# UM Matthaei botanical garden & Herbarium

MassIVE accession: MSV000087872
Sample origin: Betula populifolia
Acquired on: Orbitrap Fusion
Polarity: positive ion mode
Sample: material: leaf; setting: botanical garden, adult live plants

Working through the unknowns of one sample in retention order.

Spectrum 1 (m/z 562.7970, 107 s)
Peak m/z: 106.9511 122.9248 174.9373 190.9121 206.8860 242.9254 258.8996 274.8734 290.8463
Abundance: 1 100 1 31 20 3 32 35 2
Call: Reads as inorganic or metal-containing ion.

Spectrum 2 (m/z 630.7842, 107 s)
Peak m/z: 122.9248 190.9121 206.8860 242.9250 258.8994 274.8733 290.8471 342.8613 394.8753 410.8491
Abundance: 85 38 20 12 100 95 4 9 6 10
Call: Reads as inorganic or metal-containing ion.

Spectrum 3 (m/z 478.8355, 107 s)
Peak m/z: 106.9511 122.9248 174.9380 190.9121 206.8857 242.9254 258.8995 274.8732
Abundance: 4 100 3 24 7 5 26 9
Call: Reads as inorganic or metal-containing ion.

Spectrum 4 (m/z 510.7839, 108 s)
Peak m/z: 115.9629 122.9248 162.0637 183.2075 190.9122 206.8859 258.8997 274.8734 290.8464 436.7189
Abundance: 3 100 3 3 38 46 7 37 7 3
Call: Reads as inorganic or metal-containing ion.

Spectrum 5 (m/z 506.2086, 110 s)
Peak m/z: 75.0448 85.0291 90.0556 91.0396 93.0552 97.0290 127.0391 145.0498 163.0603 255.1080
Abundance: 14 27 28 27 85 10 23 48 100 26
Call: Best ion formula, uncertain: C18H36NO15+.
Peaks:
- m/z 75.0448 C3H7O2+
- m/z 85.0291 C4H5O2+
- m/z 91.0396 C3H7O3+
- m/z 93.0552 C3H9O3+
- m/z 97.0290 C5H5O2+
- m/z 127.0391 C6H7O3+
- m/z 145.0498 C6H9O4+
- m/z 163.0603 C6H11O5+
- m/z 255.1080 C9H19O8+

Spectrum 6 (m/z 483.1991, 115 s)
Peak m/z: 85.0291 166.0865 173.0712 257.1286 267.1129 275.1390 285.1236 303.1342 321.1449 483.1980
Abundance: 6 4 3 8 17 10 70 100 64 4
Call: C22H31N2O10+; most likely C22H30N2O10 as [M+H]+. No structure assigned.
Peaks:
- m/z 85.0291 C4H5O2+
- m/z 257.1286 C15H17N2O2+
- m/z 275.1390 C15H19N2O3+
- m/z 285.1236 C16H17N2O3+
- m/z 303.1342 C16H19N2O4+
- m/z 321.1449 C16H21N2O5+
- m/z 483.1980 C22H31N2O10+ (precursor)

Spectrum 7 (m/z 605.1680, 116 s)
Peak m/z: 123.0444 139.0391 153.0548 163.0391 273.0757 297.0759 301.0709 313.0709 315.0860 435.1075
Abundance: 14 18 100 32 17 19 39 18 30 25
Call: C32H29O12+; most likely C32H28O12 as [M+H]+. No structure assigned. Class: Flavonoids.
Peaks:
- m/z 123.0444 C7H7O2+
- m/z 139.0391 C7H7O3+
- m/z 153.0548 C8H9O3+
- m/z 163.0391 C9H7O3+
- m/z 273.0757 C15H13O5+
- m/z 297.0759 C17H13O5+
- m/z 301.0709 C16H13O6+
- m/z 313.0709 C17H13O6+
- m/z 315.0860 C17H15O6+
- m/z 435.1075 C24H19O8+

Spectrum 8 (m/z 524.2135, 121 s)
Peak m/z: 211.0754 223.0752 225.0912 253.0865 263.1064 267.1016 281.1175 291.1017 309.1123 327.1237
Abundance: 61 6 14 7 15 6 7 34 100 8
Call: C25H34NO11+; most likely C25H30O11 as [M+NH4]+. No structure assigned. Some main peaks are unassigned, so the spectrum may be mixed.

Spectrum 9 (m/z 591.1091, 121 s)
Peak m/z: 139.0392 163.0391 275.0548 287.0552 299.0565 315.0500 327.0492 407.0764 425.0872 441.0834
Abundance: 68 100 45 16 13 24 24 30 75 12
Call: Ranked ion formulas (unconfirmed): C25H23N2O15+, score 0.17. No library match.

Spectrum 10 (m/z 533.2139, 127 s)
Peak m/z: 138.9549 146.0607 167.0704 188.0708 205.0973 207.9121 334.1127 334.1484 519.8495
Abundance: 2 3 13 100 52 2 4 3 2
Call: C26H33N2O10+; most likely C26H32N2O10 as [M+H]+. No structure assigned.
Peaks:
- m/z 167.0704 C9H11O3+
- m/z 188.0708 C11H10NO2+
- m/z 205.0973 C11H13N2O2+
- m/z 334.1127 C13H20NO9+

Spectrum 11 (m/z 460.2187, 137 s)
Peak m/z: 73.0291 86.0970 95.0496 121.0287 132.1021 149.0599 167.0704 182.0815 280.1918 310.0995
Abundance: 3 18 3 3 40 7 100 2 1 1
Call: Ranked ion formulas (unconfirmed): C21H34NO10+, score 0.70; C22H38NO5S2+, score 0.18. If C21H34NO10+: fragment formulas: 167.0704 C9H11O3+, 149.0599 C9H9O2+. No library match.

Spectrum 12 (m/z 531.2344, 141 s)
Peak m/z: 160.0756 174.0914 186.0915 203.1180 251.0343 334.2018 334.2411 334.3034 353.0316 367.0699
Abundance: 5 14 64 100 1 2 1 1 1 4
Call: Ranked ion formulas (unconfirmed): C27H35N2O9+, score 0.29. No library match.

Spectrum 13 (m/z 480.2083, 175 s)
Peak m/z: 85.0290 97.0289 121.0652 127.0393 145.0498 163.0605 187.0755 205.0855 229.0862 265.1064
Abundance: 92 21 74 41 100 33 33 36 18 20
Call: [M+NH4]+ of C20H30O12; a weak lead is OCC1OC(OCCc2ccc(OC3OC(CO)C(O)C(O)C3O)cc2)C(O)C(O)C1O or something close to it.
Peaks:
- m/z 85.0290 C4H5O2+
- m/z 97.0289 C5H5O2+
- m/z 121.0652 C8H9O+
- m/z 127.0393 C6H7O3+
- m/z 145.0498 C6H9O4+
- m/z 163.0605 C6H11O5+
- m/z 187.0755 C12H11O2+
- m/z 205.0855 C12H13O3+
- m/z 229.0862 C14H13O3+

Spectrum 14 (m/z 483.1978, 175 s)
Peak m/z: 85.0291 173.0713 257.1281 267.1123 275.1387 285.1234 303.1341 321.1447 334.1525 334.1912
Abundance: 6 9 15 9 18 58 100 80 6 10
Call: C22H31N2O10+; most likely C22H30N2O10 as [M+H]+. No structure assigned.
Peaks:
- m/z 85.0291 C4H5O2+
- m/z 173.0713 C10H9N2O+
- m/z 257.1281 C15H17N2O2+
- m/z 275.1387 C15H19N2O3+
- m/z 285.1234 C16H17N2O3+
- m/z 303.1341 C16H19N2O4+
- m/z 321.1447 C16H21N2O5+
- m/z 334.1912 C18H26N2O4+•

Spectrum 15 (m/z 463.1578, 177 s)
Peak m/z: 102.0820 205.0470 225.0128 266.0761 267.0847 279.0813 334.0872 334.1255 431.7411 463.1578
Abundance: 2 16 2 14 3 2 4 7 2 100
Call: Tentatively COc1cc(C(O)C(CO)Oc2c(OC)cc(C(O)C(O)CO)cc2OC)ccc1O (C21H28O10, [M+Na]+).
Peaks:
- m/z 205.0470 C9H10NaO4+
- m/z 266.0761 C11H15NaO6+•
- m/z 267.0847 C11H16NaO6+
- m/z 463.1578 C21H28NaO10+ (precursor)
Possible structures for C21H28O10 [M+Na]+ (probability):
- COc1cc(C(O)C(CO)Oc2c(OC)cc(C(O)C(O)CO)cc2OC)ccc1O 55%
- something else 45%

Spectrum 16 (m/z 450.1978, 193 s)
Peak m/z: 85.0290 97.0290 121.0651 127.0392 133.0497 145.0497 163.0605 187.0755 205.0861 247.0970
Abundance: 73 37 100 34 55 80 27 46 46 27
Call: [M+NH4]+ of C19H28O11; a weak lead is OCC1OC(OCCc2ccc(O)cc2)C(OC2OCC(O)C(O)C2O)C(O)C1O or something close to it. Class: Organooxygen compounds.
Peaks:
- m/z 85.0290 C4H5O2+
- m/z 97.0290 C5H5O2+
- m/z 121.0651 C8H9O+
- m/z 127.0392 C6H7O3+
- m/z 133.0497 C5H9O4+
- m/z 145.0497 C6H9O4+
- m/z 163.0605 C6H11O5+
- m/z 187.0755 C12H11O2+
- m/z 205.0861 C12H13O3+
- m/z 247.0970 C14H15O4+
Possible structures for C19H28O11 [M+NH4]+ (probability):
- OCC1OC(OCCc2ccc(O)cc2)C(OC2OCC(O)C(O)C2O)C(O)C1O 29%
- OCCc1ccc(OC2OC(COC3OCC(O)C(O)C3O)C(O)C(O)C2O)cc1 9%
- Oc1ccc(CCOC2OC(COC3OCC(O)C(O)C3O)C(O)C(O)C2O)cc1 8%
- Darendoside A, OCC1OC(OCCc2ccc(O)cc2)C(OC2OCC(O)(CO)C2O)C(O)C1O 3%
- something else 51%

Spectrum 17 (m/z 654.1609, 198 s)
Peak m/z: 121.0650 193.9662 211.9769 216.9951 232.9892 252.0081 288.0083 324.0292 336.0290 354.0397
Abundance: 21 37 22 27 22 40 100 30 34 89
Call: By mass alone: 121.0650 C8H9O+. Ranked ion formulas (unconfirmed): C27H32N3O14S+, score 0.16. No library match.

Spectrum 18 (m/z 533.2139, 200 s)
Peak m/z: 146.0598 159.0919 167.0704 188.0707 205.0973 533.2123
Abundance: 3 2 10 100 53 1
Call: Best ion formula, uncertain: C26H33N2O10+.
Peaks:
- m/z 167.0704 C9H11O3+
- m/z 188.0707 C11H10NO2+
- m/z 205.0973 C11H13N2O2+
- m/z 533.2123 C26H33N2O10+ (precursor)

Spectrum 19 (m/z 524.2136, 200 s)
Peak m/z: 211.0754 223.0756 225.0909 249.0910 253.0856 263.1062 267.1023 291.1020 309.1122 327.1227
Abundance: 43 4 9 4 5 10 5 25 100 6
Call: C25H34NO11+; most likely C25H30O11 as [M+NH4]+. No structure assigned. Some main peaks are unassigned, so the spectrum may be mixed.

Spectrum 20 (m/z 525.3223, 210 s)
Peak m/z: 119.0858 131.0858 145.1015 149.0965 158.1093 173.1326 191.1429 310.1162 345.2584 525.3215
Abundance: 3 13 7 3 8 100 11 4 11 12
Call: Precursor loses C6H12O6 to 345.2584. Ranked ion formulas (unconfirmed): C32H45O6+, score 0.56. If C32H45O6+: peaks explained: 345.2584 C26H33+, 191.1429 C13H19O+, 173.1326 C13H17+, 145.1015 C11H13+, 131.0858 C10H11+. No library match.

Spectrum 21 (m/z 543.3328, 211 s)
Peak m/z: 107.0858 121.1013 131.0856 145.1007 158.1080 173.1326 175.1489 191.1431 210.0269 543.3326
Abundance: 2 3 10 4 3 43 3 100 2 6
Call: Ranked ion formulas (unconfirmed): C32H47O7+, score 0.78. Top candidate: [M+H]+ of C32H46O7. If C32H47O7+: fragments: 191.1431 C13H19O+, 173.1326 C13H17+, 145.1007 C11H13+, 131.0856 C10H11+. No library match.

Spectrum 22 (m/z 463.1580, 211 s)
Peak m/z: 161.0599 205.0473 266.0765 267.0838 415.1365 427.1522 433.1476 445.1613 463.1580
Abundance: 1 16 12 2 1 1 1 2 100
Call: Tentatively COc1cc(C(O)C(CO)Oc2c(OC)cc(C(O)C(O)CO)cc2OC)ccc1O (C21H28O10, [M+Na]+).
Peaks:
- m/z 161.0599 C10H9O2+
- m/z 205.0473 C9H10NaO4+
- m/z 266.0765 C11H15NaO6+•
- m/z 267.0838 C11H16NaO6+
- m/z 415.1365 C20H24NaO8+
- m/z 463.1580 C21H28NaO10+ (precursor)
Possible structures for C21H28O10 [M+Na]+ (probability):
- COc1cc(C(O)C(CO)Oc2c(OC)cc(C(O)C(O)CO)cc2OC)ccc1O 60%
- something else 40%

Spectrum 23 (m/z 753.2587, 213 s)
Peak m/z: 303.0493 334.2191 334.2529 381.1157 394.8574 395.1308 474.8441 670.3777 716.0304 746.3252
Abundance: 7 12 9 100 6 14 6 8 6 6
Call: Best ion formula, uncertain: C33H46NaO18+.
Peaks:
- m/z 381.1157 C16H22NaO9+
- m/z 395.1308 C17H24NaO9+

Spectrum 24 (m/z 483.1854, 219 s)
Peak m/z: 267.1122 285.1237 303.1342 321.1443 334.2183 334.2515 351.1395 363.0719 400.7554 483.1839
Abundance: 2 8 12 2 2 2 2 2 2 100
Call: Best ion formula, uncertain: C21H32NaO11+. This ion alone may not settle the call.

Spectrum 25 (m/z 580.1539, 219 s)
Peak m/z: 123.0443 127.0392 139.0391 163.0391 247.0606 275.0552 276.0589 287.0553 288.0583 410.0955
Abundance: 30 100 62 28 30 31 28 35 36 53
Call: By mass alone: 127.0392 C6H7O3+, 123.0443 C7H7O2+. No confident formula. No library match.

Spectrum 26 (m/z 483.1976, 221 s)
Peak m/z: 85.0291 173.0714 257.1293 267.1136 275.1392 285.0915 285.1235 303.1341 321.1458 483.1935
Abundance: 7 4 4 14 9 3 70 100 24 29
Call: C22H31N2O10+; most likely C22H30N2O10 as [M+H]+. No structure assigned.
Peaks:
- m/z 85.0291 C4H5O2+
- m/z 173.0714 C10H9N2O+
- m/z 275.1392 C15H19N2O3+
- m/z 285.1235 C16H17N2O3+
- m/z 303.1341 C16H19N2O4+
- m/z 321.1458 C16H21N2O5+
- m/z 483.1935 C22H31N2O10+ (precursor)

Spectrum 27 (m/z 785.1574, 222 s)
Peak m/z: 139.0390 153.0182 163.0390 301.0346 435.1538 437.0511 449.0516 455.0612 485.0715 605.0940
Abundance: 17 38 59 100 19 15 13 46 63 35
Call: C36H33O20+; most likely C36H32O20 as [M+H]+. No structure assigned.
Peaks:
- m/z 139.0390 C7H7O3+
- m/z 153.0182 C7H5O4+
- m/z 163.0390 C9H7O3+
- m/z 301.0346 C15H9O7+
- m/z 437.0511 C22H13O10+
- m/z 449.0516 C23H13O10+
- m/z 455.0612 C22H15O11+
- m/z 485.0715 C23H17O12+
- m/z 605.0940 C30H21O14+
Possible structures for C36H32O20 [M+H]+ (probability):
- Desgalloyl theaflavonin, O=c1c(OC2OC(CO)C(O)C(O)C2O)c(-c2cc(O)c(O)c(O)c2-c2c(C3Oc4cc(O)cc(O)c4CC3O)cc(O)c(O)c2O)oc2cc(O)cc(O)c12 34%
- something else 66%

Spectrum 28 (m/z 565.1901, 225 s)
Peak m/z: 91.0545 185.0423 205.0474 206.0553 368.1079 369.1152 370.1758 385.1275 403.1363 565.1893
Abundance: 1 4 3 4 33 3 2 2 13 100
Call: C25H34NaO13+; most likely C25H34O13 as [M+Na]+. No structure assigned.
Peaks:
- m/z 185.0423 C6H10NaO5+
- m/z 205.0474 C9H10NaO4+
- m/z 206.0553 C9H11NaO4+•
- m/z 368.1079 C15H21NaO9+•
- m/z 369.1152 C15H22NaO9+
- m/z 385.1275 C19H22NaO7+
- m/z 403.1363 C19H24NaO8+
- m/z 565.1893 C25H34NaO13+ (precursor)
Possible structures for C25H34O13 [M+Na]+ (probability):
- COc1cc(C(O)C(CO)Oc2c(O)cc(CCCO)cc2OC2OC(CO)C(O)C(O)C2O)ccc1O 13%
- something else 87%

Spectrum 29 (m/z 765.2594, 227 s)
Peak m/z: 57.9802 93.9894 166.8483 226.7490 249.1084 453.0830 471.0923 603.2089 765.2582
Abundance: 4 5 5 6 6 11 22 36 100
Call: [M+Na]+ of C34H46O18; a weak lead is Eleutheroside E, COc1cc(C2OCC3C(c4cc(OC)c(OC5OC(CO)C(O)C(O)C5O)c(OC)c4)OCC23)cc(OC)c1OC1OC(CO)C(O)C(O)C1O or something close to it. A better scan would help confirm this.
Peaks:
- m/z 471.0923 C21H20NaO11+
- m/z 765.2582 C34H46NaO18+ (precursor)
Possible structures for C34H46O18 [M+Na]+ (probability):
- Eleutheroside E, COc1cc(C2OCC3C(c4cc(OC)c(OC5OC(CO)C(O)C(O)C5O)c(OC)c4)OCC23)cc(OC)c1OC1OC(CO)C(O)C(O)C1O 51%
- COc1cc(C2OCC3C(c4cc(OC)c(OC5OC(OC)C(O)C(O)C5O)c(OC)c4)OCC23)cc(OC)c1OC1OC(CO)C(O)C(O)C1O 3%
- COc1cc(C2OCC3C(c4cc(OC)c(OC5OC(CO)C(O)C(O)C5O)c(OC)c4)OCC23)cc(CO)c1OC1OC(CO)C(O)C(O)C1O 3%
- COC1=C(C2OC(CO)C(O)C(O)C2O)C(OC)C(=O)C(C2OCC3C(c4cc(OC)c(OC5OC(CO)C(O)C(O)C5O)c(OC)c4)OCC23)=C1 3%
- something else 40%

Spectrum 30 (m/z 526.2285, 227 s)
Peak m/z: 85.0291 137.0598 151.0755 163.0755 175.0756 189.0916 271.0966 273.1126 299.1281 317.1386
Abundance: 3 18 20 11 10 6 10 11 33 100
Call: [M+NH4]+ of C25H32O11; a weak lead is 4,7'-Epoxy-3'-methoxy-4',5,9,9'-lignanetetrol 9'-glucoside, COc1cc(C2Oc3c(O)cc(CCCO)cc3C2COC2OC(CO)C(O)C(O)C2O)ccc1O or something close to it. Class: 2-arylbenzofuran flavonoids.
Peaks:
- m/z 137.0598 C8H9O2+
- m/z 151.0755 C9H11O2+
- m/z 163.0755 C10H11O2+
- m/z 175.0756 C11H11O2+
- m/z 189.0916 C12H13O2+
- m/z 271.0966 C16H15O4+
- m/z 273.1126 C16H17O4+
- m/z 299.1281 C18H19O4+
- m/z 317.1386 C18H21O5+
Possible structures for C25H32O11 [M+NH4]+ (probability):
- 4,7'-Epoxy-3'-methoxy-4',5,9,9'-lignanetetrol 9'-glucoside, COc1cc(C2Oc3c(O)cc(CCCO)cc3C2COC2OC(CO)C(O)C(O)C2O)ccc1O 28%
- Massonianoside D, COc1cc(C2Oc3c(O)cc(CCCO)cc3C2CO)ccc1OC1OC(CO)C(O)C(O)C1O 4%
- something else 68%
